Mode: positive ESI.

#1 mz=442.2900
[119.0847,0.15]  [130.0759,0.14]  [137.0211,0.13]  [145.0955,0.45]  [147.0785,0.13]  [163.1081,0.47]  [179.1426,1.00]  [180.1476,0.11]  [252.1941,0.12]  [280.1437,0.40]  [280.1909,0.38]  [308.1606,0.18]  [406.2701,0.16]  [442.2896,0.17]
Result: Precursor loses 2 H2O to 406.2701. Formula candidates: C22H40N3O6+ 0.39. Elutes at 449 s.

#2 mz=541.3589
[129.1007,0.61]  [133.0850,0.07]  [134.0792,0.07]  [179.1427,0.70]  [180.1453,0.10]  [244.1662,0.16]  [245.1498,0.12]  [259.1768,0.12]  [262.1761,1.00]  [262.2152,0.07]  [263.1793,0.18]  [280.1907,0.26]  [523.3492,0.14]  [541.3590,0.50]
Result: Tentatively Luminmycin B, CCCCCCCC=CC=CC(=O)NC(C(=O)NC(CCCCN)C(=O)NC(C)C(O)CC(=O)O)C(C)O or a related isomer (C27H48N4O7, [M+H]+). Elutes at 454 s.
Annotated peaks: 129.1007 = C6H13N2O+; 134.0792 = C5H12NO3+; 179.1427 = C12H19O+; 244.1662 = C16H22NO+; 262.2152 = C17H28NO+; 523.3492 = C27H47N4O6+; 541.3590 = C27H49N4O7+ (precursor)

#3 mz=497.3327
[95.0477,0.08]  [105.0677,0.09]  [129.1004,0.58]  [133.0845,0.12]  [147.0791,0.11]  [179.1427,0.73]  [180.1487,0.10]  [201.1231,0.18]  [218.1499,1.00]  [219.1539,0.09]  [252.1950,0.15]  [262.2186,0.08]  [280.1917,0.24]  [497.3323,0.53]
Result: Tentatively Luminmycin C, CCCCCCCC=CC=CC(=O)NC(C(=O)NC(CCCCN)C(=O)NC(C)C(=O)O)C(C)O or a related isomer (C25H44N4O6, [M+H]+). Elutes at 464 s.
Annotated peaks: 95.0477 = C6H7O+; 105.0677 = C8H9+; 129.1004 = C6H13N2O+; 147.0791 = C10H11O+; 179.1427 = C12H19O+; 201.1231 = C9H17N2O3+; 252.1950 = C15H26NO2+; 497.3323 = C25H45N4O6+ (precursor)
Chance of each structure for C25H44N4O6 [M+H]+: Luminmycin C, CCCCCCCC=CC=CC(=O)NC(C(=O)NC(CCCCN)C(=O)NC(C)C(=O)O)C(C)O: 41%; not listed: 59%

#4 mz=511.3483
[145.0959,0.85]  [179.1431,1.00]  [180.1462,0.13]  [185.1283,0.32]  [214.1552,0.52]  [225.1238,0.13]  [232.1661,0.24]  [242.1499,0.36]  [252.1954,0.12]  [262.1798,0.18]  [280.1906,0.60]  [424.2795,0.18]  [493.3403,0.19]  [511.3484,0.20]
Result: Formula candidates: C31H47N2O4+ 0.63; C24H52N2O7P+ 0.23. If right, neutral C31H46N2O4, [M+H]+. Under C31H47N2O4+: fragment formulas: 493.3403 C31H45N2O3+, 424.2795 C27H38NO3+, 262.1798 C16H24NO2+, 252.1954 C15H26NO2+, 242.1499 C16H20NO+, 232.1661 C15H22NO+, 214.1552 C15H20N+, 185.1283 C9H17N2O2+, 179.1431 C12H19O+, 145.0959 C6H13N2O2+. Elutes at 467 s.

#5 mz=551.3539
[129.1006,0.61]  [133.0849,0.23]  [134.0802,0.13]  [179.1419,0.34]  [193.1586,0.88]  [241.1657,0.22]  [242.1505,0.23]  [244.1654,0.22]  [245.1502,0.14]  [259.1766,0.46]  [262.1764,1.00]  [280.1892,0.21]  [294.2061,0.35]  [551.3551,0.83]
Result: Unassigned. Elutes at 478 s.

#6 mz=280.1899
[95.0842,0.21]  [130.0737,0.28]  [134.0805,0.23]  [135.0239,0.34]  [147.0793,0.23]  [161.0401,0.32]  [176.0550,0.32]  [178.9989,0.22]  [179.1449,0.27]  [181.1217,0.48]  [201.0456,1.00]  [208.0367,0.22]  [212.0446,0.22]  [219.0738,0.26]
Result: Unknown. Elutes at 495 s.

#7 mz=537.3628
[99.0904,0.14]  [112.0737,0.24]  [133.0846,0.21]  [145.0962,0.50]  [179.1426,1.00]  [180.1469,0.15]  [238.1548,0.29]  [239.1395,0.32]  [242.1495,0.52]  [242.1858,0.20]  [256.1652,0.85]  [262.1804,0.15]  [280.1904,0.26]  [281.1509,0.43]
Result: Small ions: 99.0904 C5H11N2+. Elutes at 498 s.

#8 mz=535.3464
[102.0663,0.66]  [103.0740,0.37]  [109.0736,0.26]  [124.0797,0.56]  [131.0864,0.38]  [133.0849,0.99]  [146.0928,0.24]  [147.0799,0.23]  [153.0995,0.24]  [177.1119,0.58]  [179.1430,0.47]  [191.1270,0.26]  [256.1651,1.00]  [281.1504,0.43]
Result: Best ion formula, uncertain: C28H47N4O6+. Elutes at 504 s.
Annotated peaks: 102.0663 = C3H8N3O+; 103.0740 = C5H11O2+; 109.0736 = C6H9N2+; 147.0799 = C10H11O+; 153.0995 = C8H13N2O+; 179.1430 = C12H19O+; 281.1504 = C19H21O2+
Chance of each structure for C28H46N4O6 [M+H]+: Cepafungin I, CC(C)CCCCCC=CC=CC(=O)NC(C(=O)NC1CC(O)CCNC(=O)C=CC(C)NC1=O)C(C)O: 21%; not listed: 79%

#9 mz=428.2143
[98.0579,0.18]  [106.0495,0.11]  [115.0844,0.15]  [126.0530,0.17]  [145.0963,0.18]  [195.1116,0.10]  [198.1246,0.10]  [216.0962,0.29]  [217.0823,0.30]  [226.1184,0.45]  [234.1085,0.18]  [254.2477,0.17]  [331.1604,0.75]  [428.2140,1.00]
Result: Small ions: 115.0844 C5H11N2O+. Formula candidates: C23H30N3O5+ 0.16. Elutes at 512 s.

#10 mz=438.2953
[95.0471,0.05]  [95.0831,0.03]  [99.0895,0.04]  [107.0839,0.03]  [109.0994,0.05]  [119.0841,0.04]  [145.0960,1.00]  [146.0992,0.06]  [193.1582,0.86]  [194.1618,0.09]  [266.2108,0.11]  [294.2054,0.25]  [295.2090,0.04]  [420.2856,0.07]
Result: Formula candidates: C23H40N3O5+ 0.52. If right, neutral C23H39N3O5, [M+H]+. Under C23H40N3O5+: fragment formulas: 420.2856 C23H38N3O4+, 294.2054 C17H28NO3+, 266.2108 C16H28NO2+, 193.1582 C13H21O+, 145.0960 C6H13N2O2+, 119.0841 C9H11+, 109.0994 C8H13+. Elutes at 519 s.

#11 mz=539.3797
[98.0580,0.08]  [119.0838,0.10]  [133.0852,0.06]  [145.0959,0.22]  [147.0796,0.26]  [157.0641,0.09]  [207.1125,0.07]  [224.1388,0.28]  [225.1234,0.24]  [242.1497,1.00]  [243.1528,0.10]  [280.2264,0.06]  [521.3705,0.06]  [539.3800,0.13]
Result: Formula candidates: C33H51N2O4+ 0.77; C31H52N2NaO4+ 0.14; C28H51N4O6+ 0.09. If right, neutral C33H50N2O4, [M+H]+. Under C33H51N2O4+: peaks explained: 521.3705 C33H49N2O3+, 280.2264 C17H30NO2+, 242.1497 C16H20NO+, 157.0641 C11H9O+, 147.0796 C10H11O+, 145.0959 C6H13N2O2+, 119.0838 C9H11+, 98.0580 C5H8NO+. Elutes at 532 s.

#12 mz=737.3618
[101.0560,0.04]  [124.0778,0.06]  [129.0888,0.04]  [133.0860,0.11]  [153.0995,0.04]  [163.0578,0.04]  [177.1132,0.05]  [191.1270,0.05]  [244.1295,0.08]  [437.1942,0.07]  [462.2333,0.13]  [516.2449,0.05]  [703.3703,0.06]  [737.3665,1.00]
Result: Precursor loses H2S to 703.3703. Elutes at 551 s.

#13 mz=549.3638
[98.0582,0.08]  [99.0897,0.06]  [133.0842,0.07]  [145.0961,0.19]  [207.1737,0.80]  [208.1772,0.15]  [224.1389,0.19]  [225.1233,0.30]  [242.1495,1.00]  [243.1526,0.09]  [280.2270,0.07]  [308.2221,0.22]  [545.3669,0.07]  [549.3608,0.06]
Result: Tentatively Glidobactin C, CCCCCCCCCC=CC=CC(=O)NC(C(=O)NC1CC(O)CCNC(=O)C=CC(C)NC1=O)C(C)O or a related isomer (C29H48N4O6, [M+H]+). Likely class: Carboxylic acids and derivatives. Elutes at 553 s.
Annotated peaks: 98.0582 = C5H8NO+; 99.0897 = C5H11N2+; 145.0961 = C6H13N2O2+; 207.1737 = C14H23O+; 280.2270 = C17H30NO2+; 549.3608 = C29H49N4O6+ (precursor)
Chance of each structure for C29H48N4O6 [M+H]+: Glidobactin C, CCCCCCCCCC=CC=CC(=O)NC(C(=O)NC1CC(O)CCNC(=O)C=CC(C)NC1=O)C(C)O: 65%; CC1C=CC(=O)NCCC(O)CC(NC(=O)C(NC(=O)C=CC=CCCCCCC(C)(C)C)C(C)O)C(=O)N1: 6%; CC(C)CCCCCCC=CC=CC(=O)NC(C(=O)NC1CC(O)CCNC(=O)C=CC(C)NC1=O)C(C)O (in silico): 3%; not listed: 26%

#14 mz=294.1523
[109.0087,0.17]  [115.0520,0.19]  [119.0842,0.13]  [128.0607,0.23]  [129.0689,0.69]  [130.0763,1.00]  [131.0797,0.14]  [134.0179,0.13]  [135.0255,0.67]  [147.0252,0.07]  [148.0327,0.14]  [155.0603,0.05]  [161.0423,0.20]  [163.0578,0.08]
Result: Best ion formula, uncertain: C16H24NO2S+. Elutes at 578 s.
Annotated peaks: 109.0087 = C6H5S+; 115.0520 = C9H7+; 119.0842 = C9H11+; 129.0689 = C10H9+; 135.0255 = C8H7S+; 147.0252 = C9H7S+; 163.0578 = C10H11S+

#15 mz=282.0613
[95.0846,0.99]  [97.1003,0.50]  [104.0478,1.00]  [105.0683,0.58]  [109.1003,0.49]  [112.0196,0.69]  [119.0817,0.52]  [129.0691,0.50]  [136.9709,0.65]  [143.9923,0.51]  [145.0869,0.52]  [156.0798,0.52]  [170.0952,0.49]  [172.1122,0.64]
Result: Small ions: 129.0691 C10H9+, 97.1003 C7H13+. Formula candidates: C13H16NO2S2+ 0.38. Elutes at 595 s.

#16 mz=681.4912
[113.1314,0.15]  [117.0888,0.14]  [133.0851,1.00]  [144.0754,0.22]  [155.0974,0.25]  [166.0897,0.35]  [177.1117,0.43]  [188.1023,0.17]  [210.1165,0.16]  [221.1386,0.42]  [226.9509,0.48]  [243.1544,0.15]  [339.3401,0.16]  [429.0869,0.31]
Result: Small ions: 113.1314 C8H17+. Elutes at 858 s.

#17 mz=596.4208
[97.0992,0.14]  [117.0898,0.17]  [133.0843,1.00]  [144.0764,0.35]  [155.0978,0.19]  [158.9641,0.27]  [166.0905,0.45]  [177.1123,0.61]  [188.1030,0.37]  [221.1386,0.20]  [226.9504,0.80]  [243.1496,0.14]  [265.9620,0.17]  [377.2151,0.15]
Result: Small ions: 97.0992 C7H13+. Elutes at 865 s.

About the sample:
Species: Photorhabdus
Mass spectrometer: impact
Preparation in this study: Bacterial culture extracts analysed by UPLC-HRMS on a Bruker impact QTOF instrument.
Data set: Xenorhabdus Photorhabdus GoetheUni
